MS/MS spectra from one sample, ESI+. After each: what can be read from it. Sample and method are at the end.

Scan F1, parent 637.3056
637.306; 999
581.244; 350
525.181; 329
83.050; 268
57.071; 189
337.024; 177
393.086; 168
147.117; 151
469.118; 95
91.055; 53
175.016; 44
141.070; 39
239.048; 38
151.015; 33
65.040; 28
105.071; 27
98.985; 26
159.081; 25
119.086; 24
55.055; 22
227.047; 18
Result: Low-mass fragments fit 147.117 C11H15+, 141.070 C11H9+. Observed at 342 s.

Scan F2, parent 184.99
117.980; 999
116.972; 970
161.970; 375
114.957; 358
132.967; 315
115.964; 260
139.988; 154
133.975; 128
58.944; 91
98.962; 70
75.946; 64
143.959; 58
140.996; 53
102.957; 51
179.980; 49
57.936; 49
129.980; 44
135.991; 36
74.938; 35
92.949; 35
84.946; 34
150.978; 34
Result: Reads as inorganic or metal-containing ion. (p = 0.80). Observed at 364 s.

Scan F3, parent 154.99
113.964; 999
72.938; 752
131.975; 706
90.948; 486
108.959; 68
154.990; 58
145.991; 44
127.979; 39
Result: Reads as inorganic or metal-containing ion. (p = 0.80). Observed at 343 s.

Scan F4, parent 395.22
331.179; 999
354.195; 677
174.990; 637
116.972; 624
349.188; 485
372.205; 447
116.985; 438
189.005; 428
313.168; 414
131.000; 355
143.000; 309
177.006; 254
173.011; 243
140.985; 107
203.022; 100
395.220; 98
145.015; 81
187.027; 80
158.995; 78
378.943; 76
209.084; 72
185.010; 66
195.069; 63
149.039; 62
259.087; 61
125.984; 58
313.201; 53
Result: Reads as calcium adduct ion (CaC17H36N2O4Na+). (p = 0.71). Observed at 355 s.

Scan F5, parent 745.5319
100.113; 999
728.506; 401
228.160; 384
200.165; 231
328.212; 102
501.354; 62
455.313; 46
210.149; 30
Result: Low-mass fragments fit 100.113 C6H14N+. Observed at 338 s.

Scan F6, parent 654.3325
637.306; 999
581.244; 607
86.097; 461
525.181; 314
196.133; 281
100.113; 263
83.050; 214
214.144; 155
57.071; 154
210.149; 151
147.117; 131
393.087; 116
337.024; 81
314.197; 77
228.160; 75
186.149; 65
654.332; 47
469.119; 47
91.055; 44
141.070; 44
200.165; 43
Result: Low-mass fragments fit 147.117 C11H15+, 100.113 C6H14N+. Observed at 342 s.

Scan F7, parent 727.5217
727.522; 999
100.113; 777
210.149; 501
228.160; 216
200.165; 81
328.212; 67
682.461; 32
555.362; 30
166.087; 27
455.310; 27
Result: Low-mass fragments fit 100.113 C6H14N+. Observed at 354 s.

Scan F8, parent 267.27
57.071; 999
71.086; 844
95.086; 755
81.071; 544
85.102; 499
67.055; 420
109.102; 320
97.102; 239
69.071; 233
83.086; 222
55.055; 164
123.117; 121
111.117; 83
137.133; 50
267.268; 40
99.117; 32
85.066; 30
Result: Low-mass fragments fit 123.117 C9H15+, 111.117 C8H15+, 109.102 C8H13+, 97.102 C7H13+, 95.086 C7H11+. Observed at 365 s.

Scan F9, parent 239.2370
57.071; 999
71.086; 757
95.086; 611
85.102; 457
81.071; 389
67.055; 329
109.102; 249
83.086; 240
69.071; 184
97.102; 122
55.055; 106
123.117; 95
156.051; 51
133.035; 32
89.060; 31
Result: Low-mass fragments fit 123.117 C9H15+, 109.102 C8H13+, 97.102 C7H13+, 95.086 C7H11+. Observed at 340 s.

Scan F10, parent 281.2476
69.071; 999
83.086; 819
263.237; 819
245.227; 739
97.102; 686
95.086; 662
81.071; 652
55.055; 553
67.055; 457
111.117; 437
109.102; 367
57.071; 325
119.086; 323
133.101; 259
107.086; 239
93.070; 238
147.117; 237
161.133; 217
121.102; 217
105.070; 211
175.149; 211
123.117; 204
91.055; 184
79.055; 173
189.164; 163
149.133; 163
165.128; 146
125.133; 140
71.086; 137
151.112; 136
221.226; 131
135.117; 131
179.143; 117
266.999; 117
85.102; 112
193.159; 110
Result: Low-mass fragments fit 165.128 C11H17O+, 151.112 C10H15O+, 149.133 C11H17+, 135.117 C10H15+, 125.133 C9H17+, 123.117 C9H15+, 121.102 C9H13+, 111.117 C8H15+, 109.102 C8H13+, 107.086 C8H11+, 97.102 C7H13+, 95.086 C7H11+, 93.070 C7H9+. Observed at 337 s.

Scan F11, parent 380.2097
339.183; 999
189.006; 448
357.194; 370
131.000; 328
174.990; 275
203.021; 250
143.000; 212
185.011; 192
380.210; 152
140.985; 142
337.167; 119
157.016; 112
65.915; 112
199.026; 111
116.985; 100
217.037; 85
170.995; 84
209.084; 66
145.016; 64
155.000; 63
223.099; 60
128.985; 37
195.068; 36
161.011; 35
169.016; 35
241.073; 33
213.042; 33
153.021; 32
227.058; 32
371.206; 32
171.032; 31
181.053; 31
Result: Reads as metal adduct ion. (p = 0.65). Observed at 357 s.

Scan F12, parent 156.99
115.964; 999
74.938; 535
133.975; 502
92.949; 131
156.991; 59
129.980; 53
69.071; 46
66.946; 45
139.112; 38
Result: Reads as inorganic or metal-containing ion. (p = 0.80). Observed at 356 s.

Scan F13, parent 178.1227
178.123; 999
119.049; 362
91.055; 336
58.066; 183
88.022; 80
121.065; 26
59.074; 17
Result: Low-mass fragments fit 121.065 C8H9O+, 91.055 C7H7+. Commonly read as 91.055 (benzyl or tropylium), though other structures fit. Observed at 349 s.

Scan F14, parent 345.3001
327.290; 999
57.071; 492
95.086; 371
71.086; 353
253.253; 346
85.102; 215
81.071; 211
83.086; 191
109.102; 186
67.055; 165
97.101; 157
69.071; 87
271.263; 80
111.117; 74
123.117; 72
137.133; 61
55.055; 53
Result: Low-mass fragments fit 137.133 C10H17+, 123.117 C9H15+, 111.117 C8H15+, 109.102 C8H13+, 97.101 C7H13+, 95.086 C7H11+. Observed at 351 s.

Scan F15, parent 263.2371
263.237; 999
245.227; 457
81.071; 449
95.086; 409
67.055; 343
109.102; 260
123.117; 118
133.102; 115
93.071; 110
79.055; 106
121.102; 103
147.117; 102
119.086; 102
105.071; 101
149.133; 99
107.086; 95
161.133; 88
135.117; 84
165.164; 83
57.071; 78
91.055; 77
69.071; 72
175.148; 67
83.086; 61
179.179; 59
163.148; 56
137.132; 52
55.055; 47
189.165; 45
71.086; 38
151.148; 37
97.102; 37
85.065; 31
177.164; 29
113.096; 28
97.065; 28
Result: Low-mass fragments fit 165.164 C12H21+, 163.148 C12H19+, 161.133 C12H17+, 151.148 C11H19+, 149.133 C11H17+, 147.117 C11H15+, 137.132 C10H17+, 135.117 C10H15+, 133.102 C10H13+, 123.117 C9H15+, 121.102 C9H13+, 119.086 C9H11+, 113.096 C7H13O+, 109.102 C8H13+, 105.071 C8H9+, 97.102 C7H13+, 97.065 C6H9O+, 95.086 C7H11+. Observed at 338 s.

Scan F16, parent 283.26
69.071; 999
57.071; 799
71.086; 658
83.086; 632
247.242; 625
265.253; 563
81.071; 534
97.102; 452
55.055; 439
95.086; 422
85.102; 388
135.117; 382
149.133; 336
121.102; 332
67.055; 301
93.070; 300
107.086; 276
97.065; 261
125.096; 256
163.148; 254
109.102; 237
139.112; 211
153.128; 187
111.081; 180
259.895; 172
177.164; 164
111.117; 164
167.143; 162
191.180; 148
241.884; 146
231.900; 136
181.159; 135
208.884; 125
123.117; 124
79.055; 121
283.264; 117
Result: No annotation. Observed at 357 s.

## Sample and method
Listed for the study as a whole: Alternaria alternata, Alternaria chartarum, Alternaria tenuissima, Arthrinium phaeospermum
Instrument: Q Exactive Plus
Study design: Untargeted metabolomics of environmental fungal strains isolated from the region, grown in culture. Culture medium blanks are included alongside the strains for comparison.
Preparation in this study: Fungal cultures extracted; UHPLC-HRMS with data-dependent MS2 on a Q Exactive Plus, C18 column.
Method: UHPLC-HRMS ddMS2 C18 Q Exactive Plus
Title: environmental fungi dataset 01
Accession: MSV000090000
